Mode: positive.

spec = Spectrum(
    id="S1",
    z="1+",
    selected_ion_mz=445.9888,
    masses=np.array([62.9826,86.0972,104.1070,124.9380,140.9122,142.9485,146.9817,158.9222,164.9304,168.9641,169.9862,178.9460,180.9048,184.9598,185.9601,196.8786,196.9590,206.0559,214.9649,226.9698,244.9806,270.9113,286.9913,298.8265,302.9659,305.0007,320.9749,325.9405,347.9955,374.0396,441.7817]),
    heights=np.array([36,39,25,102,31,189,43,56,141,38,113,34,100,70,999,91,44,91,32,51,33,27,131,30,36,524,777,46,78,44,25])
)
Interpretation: Likely inorganic or metal-containing ion. Elutes at 0.4 min.

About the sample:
Sample origin: Mus musculus
Mass spectrometer: Q Exactive Plus
Study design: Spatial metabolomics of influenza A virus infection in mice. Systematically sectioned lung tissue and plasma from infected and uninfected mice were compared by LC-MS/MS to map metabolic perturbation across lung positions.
Health: influenza
Treatment: influenza A virus infection
Method: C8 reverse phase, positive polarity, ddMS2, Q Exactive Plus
Material: lung tissue
Extract: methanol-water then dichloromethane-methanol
Latitude and longitude as deposited: 35.19 N, 97.44 W
Study: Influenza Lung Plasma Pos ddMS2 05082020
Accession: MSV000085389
